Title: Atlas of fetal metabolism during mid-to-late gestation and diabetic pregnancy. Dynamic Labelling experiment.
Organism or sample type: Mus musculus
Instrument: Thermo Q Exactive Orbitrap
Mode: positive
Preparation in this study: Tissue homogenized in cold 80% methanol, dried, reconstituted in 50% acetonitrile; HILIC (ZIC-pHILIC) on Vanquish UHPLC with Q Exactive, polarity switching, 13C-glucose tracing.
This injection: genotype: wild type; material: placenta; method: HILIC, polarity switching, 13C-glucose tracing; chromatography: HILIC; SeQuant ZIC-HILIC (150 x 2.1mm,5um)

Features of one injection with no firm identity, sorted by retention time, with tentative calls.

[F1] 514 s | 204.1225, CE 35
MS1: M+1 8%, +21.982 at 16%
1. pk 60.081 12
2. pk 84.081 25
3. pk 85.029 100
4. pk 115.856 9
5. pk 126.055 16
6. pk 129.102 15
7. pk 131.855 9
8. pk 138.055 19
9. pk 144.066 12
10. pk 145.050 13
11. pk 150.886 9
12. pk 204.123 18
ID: Tentatively Acetylcarnitine, CC(=O)OC(CC(=O)O)C[N+](C)(C)C or a related isomer (C9H18NO4, [M]+). Confidence 0.55.
Peak assignments: m/z 60.081 C3H10N+ | m/z 84.081 C5H10N+ | m/z 85.029 C4H5O2+ | m/z 126.055 C6H8NO2+ (loss of C3H10O2) | m/z 138.055 C7H8NO2+ (loss of C2H10O2) | m/z 144.066 C6H10NO3+ (loss of C3H8O) | m/z 145.050 C6H9O4+ (loss of C3H9N) | m/z 204.123 C9H18NO4+ (precursor)
Possible structures for C9H18NO4 [M+H]+ (probability): Acetylcarnitine, CC(=O)OC(CC(=O)O)C[N+](C)(C)C: 0.30 | not listed: 0.70

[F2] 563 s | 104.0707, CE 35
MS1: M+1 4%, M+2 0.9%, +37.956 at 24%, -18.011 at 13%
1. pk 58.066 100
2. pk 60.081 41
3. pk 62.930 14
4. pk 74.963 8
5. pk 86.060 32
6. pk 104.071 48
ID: C4H10NO2+; most likely C4H9NO2 as [M+H]+. No structure assigned. Confidence 0.76.
Peak assignments: m/z 58.066 C3H8N+ (loss of CH2O2) | m/z 60.081 C3H10N+ (loss of CO2) | m/z 86.060 C4H8NO+ (loss of H2O) | m/z 104.071 C4H10NO2+ (precursor)
Possible structures for C4H9NO2 [M+H]+ (probability): 2-(dimethylamino)-2-hydroxyacetaldehyde, CN(C)C(O)C=O: 0.07 | N-Ethylglycine, CCNCC(=O)O: 0.03 | 3-amino-1-hydroxybutan-2-one, CC(N)C(=O)CO: 0.03 | not listed: 0.87

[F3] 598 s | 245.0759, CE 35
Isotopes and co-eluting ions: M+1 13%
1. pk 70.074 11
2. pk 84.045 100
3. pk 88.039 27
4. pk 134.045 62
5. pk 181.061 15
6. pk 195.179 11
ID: Tentatively PyroGlu-Asp, O=C(O)CC(NC(=O)C1CCC(=O)N1)C(=O)O or a related isomer (C9H12N2O6, [M+H]+). Confidence 0.53.
Peak assignments: m/z 84.045 C4H6NO+ | m/z 88.039 C3H6NO2+ | m/z 134.045 C4H8NO4+ | m/z 181.061 C8H9N2O3+ (loss of CH2O2 + H2O)
Possible structures for C9H12N2O6 [M+H]+ (probability): PyroGlu-Asp, O=C(O)CC(NC(=O)C1CCC(=O)N1)C(=O)O: 0.53 | not listed: 0.47

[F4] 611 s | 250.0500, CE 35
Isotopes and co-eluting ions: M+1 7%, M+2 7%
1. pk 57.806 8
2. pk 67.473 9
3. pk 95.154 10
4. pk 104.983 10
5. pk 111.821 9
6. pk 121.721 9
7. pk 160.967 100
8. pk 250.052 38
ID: Composition C7H17KNO4S+; not identified further. Another ion of the same compound would help confirm this. Confidence 0.97.
Peak assignments: m/z 160.967 C3H6KO3S+ (loss of C4H11NO) | m/z 250.052 C7H17KNO4S+ (precursor)

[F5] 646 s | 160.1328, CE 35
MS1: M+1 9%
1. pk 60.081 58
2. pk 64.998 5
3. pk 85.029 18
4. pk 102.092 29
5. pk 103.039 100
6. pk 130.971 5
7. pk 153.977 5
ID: Composition C8H18NO2+; not identified further. Confidence 1.00.
Peak assignments: m/z 60.081 C3H10N+ | m/z 85.029 C4H5O2+ (loss of C4H13N) | m/z 102.092 C5H12NO+ (loss of C3H6O)
Possible structures for C8H18NO2 [M]+ (probability): (2-hydroxy-4-oxopentyl)-trimethylazanium, CC(=O)CC(O)C[N+](C)(C)C: 0.50 | not listed: 0.50

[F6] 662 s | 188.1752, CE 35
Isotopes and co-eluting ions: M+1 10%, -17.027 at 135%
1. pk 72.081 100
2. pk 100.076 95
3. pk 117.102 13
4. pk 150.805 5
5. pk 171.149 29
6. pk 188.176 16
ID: [M+H]+ of C9H21N3O; probably N1-Acetylspermidine, CC(=O)NCCCNCCCCN or a near isomer. Class: Carboximidic acids and derivatives. Confidence 0.71.
Peak assignments: m/z 72.081 C4H10N+ | m/z 100.076 C5H10NO+ (loss of C4H12N2) | m/z 117.102 C5H13N2O+ (loss of C4H9N) | m/z 171.149 C9H19N2O+ (loss of NH3) | m/z 188.176 C9H22N3O+ (precursor)
Possible structures for C9H21N3O [M+H]+ (probability): N1-Acetylspermidine, CC(=O)NCCCNCCCCN: 0.35 | not listed: 0.65

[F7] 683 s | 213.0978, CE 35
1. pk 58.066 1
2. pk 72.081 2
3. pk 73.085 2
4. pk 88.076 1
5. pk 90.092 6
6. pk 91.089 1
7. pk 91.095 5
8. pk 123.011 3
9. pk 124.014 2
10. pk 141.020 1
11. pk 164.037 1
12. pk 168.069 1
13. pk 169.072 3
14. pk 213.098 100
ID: Composition C7H18NO4S+; not identified further. Class: Organic sulfonic acids and derivatives. What was isolated is the M+1 isotope of that ion. Confidence 0.98.

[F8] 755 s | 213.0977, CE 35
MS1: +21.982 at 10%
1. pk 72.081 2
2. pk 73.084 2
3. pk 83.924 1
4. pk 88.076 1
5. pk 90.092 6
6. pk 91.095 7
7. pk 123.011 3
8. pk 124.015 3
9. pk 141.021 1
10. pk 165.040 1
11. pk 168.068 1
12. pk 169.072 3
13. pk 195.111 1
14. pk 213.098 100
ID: Composition C7H18NO4S+; not identified further. What was isolated is the M+1 isotope of that ion.

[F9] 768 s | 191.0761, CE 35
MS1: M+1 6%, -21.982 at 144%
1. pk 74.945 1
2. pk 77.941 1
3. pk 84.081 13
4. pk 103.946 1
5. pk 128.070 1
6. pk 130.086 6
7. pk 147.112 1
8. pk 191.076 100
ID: Not annotated.

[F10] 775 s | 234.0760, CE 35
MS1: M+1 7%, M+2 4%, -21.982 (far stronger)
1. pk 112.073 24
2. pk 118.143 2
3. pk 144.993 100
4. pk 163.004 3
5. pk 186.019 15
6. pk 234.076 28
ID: [M+Na]+ of C7H17NO4S; best candidate, uncertain: C[N+](C)(CCO)CCCS(=O)(=O)[O-]. Class: Organic sulfonic acids and derivatives. Confidence 0.53.
Peak assignments: m/z 112.073 C4H11NNaO+ | m/z 144.993 C3H6NaO3S+ (loss of C4H11NO) | m/z 234.076 C7H17NNaO4S+ (precursor)
Possible structures for C7H17NO4S [M+Na]+ (probability): C[N+](C)(CCO)CCCS(=O)(=O)[O-]: 0.53 | not listed: 0.47

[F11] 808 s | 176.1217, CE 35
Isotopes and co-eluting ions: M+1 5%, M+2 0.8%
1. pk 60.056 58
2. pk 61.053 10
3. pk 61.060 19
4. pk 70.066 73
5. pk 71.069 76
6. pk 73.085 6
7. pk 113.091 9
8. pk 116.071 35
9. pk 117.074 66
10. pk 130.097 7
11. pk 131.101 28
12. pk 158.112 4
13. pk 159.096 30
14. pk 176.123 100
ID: Composition C6H15N4O2+; not identified further. What was isolated is the M+1 isotope of that ion.

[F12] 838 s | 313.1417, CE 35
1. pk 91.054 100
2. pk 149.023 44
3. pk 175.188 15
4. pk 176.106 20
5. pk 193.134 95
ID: Tentatively Benzyl butyl phthalate, CCCCOC(=O)c1ccccc1C(=O)OCc1ccccc1 or a related isomer (C19H20O4, [M+H]+). Class: Benzene and substituted derivatives. Confidence 0.68. The spectrum may be mixed.
Peak assignments: m/z 91.054 C7H7+ | m/z 149.023 C8H5O3+
Possible structures for C19H20O4 [M+H]+ (probability): Benzyl butyl phthalate, CCCCOC(=O)c1ccccc1C(=O)OCc1ccccc1: 0.68 | not listed: 0.32

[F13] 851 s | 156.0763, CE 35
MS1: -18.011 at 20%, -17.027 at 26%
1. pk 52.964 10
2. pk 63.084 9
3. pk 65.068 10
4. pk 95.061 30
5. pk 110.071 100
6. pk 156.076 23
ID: C6H10N3O2+; most likely C6H9N3O2 as [M+H]+. No structure assigned. Confidence 0.77.
Peak assignments: m/z 95.061 C5H7N2+ (loss of CH3NO2) | m/z 110.071 C5H8N3+ (loss of CH2O2) | m/z 156.076 C6H10N3O2+ (precursor)
Possible structures for C6H9N3O2 [M+H]+ (probability): histidine, NC(Cc1c[nH]cn1)C(=O)O: 0.42 | 3-Imidazolyl-alanine, NC(Cc1ncc[nH]1)C(=O)O: 0.05 | Cc1ncc(N)n1CC(=O)O (in silico): 0.04 | not listed: 0.49

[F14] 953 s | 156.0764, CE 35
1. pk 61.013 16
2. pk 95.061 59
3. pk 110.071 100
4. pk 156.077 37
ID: C6H10N3O2+; most likely C6H9N3O2 as [M+H]+. No structure assigned. Confidence 0.79. The spectrum may be mixed.
Peak assignments: m/z 95.061 C5H7N2+ (loss of CH3NO2) | m/z 110.071 C5H8N3+ (loss of CH2O2) | m/z 156.077 C6H10N3O2+ (precursor)
Possible structures for C6H9N3O2 [M+H]+ (probability): histidine, NC(Cc1c[nH]cn1)C(=O)O: 0.38 | 3-Imidazolyl-alanine, NC(Cc1ncc[nH]1)C(=O)O: 0.14 | Cc1ncc(N)n1CC(=O)O (in silico): 0.06 | not listed: 0.42

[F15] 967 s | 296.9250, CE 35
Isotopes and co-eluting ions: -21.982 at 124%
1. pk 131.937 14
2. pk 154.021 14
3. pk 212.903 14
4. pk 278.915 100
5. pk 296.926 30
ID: Reads as inorganic or metal-containing ion. Confidence 0.65.

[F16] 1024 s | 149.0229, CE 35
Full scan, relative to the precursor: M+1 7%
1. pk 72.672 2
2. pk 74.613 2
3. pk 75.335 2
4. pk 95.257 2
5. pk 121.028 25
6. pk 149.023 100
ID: Composition C8H5O3+; not identified further. This scan alone may not settle the call. Confidence 0.98.
Peak assignments: m/z 121.028 C7H5O2+ (loss of CO) | m/z 149.023 C8H5O3+ (precursor)

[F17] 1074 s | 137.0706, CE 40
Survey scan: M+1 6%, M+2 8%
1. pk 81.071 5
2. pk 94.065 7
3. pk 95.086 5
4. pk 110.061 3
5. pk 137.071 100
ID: [M]+ of C7H9N2O; best candidate, uncertain: 1-Methylnicotinamide, C[n+]1cccc(C(N)=O)c1. Class: Pyridines and derivatives. Confidence 0.54.
Peak assignments: m/z 81.071 C6H9+ (loss of CN2O) | m/z 94.065 C6H8N+ (loss of HNCO) | m/z 110.061 C6H8NO+ (loss of HCN) | m/z 137.071 C7H9N2O+ (precursor)
Possible structures for C7H9N2O [M]+ (probability): 1-Methylnicotinamide, C[n+]1cccc(C(N)=O)c1: 0.54 | not listed: 0.46

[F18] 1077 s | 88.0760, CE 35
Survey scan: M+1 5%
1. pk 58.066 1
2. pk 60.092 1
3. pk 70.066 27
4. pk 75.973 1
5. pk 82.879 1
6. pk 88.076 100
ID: Mass differences fit H2O to 70.066. Candidate ion formulas, none certain: C4H10NO+ (66% of fragment height). The first would be C4H9NO as [M+H]+. Under C4H10NO+: main product ions: 70.066 C4H8N+, 58.066 C3H8N+.

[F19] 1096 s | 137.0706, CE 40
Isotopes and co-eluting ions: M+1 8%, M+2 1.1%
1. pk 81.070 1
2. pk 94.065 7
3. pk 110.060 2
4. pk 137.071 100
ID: [M]+ of C7H9N2O; best candidate, uncertain: 1-Methylnicotinamide, C[n+]1cccc(C(N)=O)c1. Class: Pyridines and derivatives. Confidence 0.54.
Peak assignments: m/z 81.070 C6H9+ (loss of CN2O) | m/z 94.065 C6H8N+ (loss of HNCO) | m/z 110.060 C6H8NO+ (loss of HCN) | m/z 137.071 C7H9N2O+ (precursor)
Possible structures for C7H9N2O [M]+ (probability): 1-Methylnicotinamide, C[n+]1cccc(C(N)=O)c1: 0.54 | not listed: 0.46

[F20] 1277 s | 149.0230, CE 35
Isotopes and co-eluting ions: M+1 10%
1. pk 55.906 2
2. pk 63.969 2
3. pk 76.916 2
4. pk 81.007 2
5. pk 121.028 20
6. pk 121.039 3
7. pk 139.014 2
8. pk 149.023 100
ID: Ion formula probably C8H5O3+. Confidence 0.83.
Peak assignments: m/z 121.028 C7H5O2+ (loss of CO) | m/z 149.023 C8H5O3+ (precursor)

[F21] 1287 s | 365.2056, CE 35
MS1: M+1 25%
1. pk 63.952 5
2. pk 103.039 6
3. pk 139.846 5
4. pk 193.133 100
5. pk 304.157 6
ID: Small ions: 103.039 C4H7O3+. Candidate ion formulas, none certain: C19H29N2O5+ (65% of fragment height).

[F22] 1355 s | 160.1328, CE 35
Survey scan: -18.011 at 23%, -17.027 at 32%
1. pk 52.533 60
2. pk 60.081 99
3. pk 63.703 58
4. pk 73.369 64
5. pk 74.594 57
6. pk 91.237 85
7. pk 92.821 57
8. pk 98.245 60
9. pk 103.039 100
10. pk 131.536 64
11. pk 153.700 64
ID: Ion formula probably C8H18NO2+. Much of the strong signal is not assigned to this ion.

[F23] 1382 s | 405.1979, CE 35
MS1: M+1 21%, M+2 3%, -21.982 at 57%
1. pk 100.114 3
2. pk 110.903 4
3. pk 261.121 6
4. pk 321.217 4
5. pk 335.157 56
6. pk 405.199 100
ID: Candidate ion formulas, none certain: C19H30N2NaO6+ (77% of fragment height).

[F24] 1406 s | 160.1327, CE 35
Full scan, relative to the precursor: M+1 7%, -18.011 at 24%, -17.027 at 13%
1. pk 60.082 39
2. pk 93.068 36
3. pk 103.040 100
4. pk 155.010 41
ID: Composition C8H18NO2+; not identified further. Much of the strong signal is not assigned to this ion.

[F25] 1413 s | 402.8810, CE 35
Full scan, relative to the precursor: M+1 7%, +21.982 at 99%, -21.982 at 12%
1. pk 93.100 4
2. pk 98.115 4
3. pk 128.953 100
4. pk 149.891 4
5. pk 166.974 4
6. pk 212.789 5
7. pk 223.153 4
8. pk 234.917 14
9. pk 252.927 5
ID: Reads as inorganic or metal-containing ion. Confidence 0.80.

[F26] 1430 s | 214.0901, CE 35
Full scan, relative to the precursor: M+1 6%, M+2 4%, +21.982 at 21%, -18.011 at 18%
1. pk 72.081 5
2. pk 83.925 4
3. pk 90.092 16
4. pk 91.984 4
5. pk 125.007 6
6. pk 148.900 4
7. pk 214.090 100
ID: Ion formula probably C7H18NO4S+. What was isolated is the M+2 isotope of that ion. Confidence 0.50.

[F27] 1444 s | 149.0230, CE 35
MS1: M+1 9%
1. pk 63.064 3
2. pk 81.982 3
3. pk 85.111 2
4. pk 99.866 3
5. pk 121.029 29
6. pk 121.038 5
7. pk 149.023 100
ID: Ion formula probably C8H5O3+. Confidence 0.85.
Peak assignments: m/z 121.029 C7H5O2+ (loss of CO) | m/z 149.023 C8H5O3+ (precursor)

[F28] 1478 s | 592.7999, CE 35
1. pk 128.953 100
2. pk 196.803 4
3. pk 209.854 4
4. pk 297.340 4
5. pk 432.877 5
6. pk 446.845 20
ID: Reads as inorganic or metal-containing ion. Confidence 0.65.

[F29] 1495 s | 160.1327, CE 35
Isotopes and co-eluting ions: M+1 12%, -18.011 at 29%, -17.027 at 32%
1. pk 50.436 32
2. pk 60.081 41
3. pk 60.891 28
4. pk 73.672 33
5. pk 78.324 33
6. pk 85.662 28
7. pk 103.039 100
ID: Ion formula probably C8H18NO2+. Much of the strong signal is not assigned to this ion.
